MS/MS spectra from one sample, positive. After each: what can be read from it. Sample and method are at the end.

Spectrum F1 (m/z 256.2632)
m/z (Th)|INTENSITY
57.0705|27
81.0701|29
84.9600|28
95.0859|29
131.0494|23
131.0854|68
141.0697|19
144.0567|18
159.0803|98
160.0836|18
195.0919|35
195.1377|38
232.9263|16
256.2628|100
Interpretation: Likely formula C16H30O ([M+NH4]+, ion C16H34NO+). Eluted at 34.3 min.

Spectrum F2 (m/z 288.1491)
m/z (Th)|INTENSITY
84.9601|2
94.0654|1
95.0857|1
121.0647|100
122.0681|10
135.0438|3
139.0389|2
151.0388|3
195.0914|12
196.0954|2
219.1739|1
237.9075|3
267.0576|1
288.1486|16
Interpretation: Likely formula C19H17N3 ([M+H]+, ion C19H18N3+). Eluted at 34.3 min.

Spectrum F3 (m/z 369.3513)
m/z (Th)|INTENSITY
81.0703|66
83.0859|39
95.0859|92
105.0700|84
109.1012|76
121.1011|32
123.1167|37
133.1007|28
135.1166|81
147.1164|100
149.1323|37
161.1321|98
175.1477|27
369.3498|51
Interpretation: Tentatively 5-beta-cholestan-3-beta,6-beta-diol, CC(C)CCCC(C)C1CCC2C3CC(O)C4CC(O)CCC4(C)C3CCC12C or a related isomer (C27H48O2, [M+H-2H2O]+). Likely class: Steroids and steroid derivatives. Eluted at 34.3 min.
Ranked candidates: Cholesterol, CC(C)CCCC(C)C1CCC2C3CC=C4CC(O)CCC4(C)C3CCC12C as [M+H-H2O]+, p=0.30; 5-beta-cholestan-3-beta,6-beta-diol, CC(C)CCCC(C)C1CCC2C3CC(O)C4CC(O)CCC4(C)C3CCC12C as [M+H-2H2O]+, p=0.05; other, p=0.65
Peak assignments: 81.0703 C6H9+; 83.0859 C6H11+; 95.0859 C7H11+; 105.0700 C8H9+; 109.1012 C8H13+; 121.1011 C9H13+; 123.1167 C9H15+; 133.1007 C10H13+; 135.1166 C10H15+; 147.1164 C11H15+; 149.1323 C11H17+; 161.1321 C12H17+; 175.1477 C13H19+; 369.3498 precursor

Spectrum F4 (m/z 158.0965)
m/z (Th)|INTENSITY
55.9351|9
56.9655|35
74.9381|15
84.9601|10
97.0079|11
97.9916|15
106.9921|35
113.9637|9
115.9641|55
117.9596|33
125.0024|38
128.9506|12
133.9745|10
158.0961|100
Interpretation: No confident formula. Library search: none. Eluted at 34.3 min.

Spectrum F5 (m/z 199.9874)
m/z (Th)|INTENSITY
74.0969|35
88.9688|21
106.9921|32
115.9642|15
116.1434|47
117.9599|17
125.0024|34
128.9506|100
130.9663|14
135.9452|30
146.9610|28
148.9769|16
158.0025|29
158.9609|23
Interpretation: Reads as inorganic or metal-containing ion. Eluted at 34.3 min.

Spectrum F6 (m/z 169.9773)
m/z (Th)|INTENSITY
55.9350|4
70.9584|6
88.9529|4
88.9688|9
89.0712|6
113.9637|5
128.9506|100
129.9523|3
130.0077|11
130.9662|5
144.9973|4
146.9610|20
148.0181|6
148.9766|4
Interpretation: Reads as inorganic or metal-containing ion. Eluted at 34.3 min.

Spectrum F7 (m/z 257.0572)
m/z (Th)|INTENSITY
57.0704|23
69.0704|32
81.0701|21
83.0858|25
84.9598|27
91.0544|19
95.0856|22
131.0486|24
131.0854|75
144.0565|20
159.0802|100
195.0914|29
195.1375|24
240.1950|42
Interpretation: Mass differences fit H3PO4 to 159.0802. By mass alone: 159.0802 C11H11O+, 131.0854 C10H11+, 95.0856 C7H11+, 91.0544 C7H7+, 83.0858 C6H11+, 81.0701 C6H9+, 69.0704 C5H9+, 57.0704 C4H9+. Often a marker: 91.0544 (benzyl or tropylium); isomers are possible. No confident formula. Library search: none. Eluted at 34.3 min.

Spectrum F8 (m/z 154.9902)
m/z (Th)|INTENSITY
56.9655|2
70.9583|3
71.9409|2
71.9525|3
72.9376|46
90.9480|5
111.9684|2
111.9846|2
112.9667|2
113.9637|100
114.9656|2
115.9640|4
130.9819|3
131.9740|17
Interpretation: Reads as inorganic or metal-containing ion. Eluted at 34.3 min.

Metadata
Sample origin: Nelumbo nucifera
Acquired on: Q Exactive
Study design: Lotus leaf (Nelumbinis Folium) was analysed by LC-MS/MS for a GNPS molecular networking workshop.
Sample metadata: material: leaf; method: Q Exactive
Title: Workshop molecular network
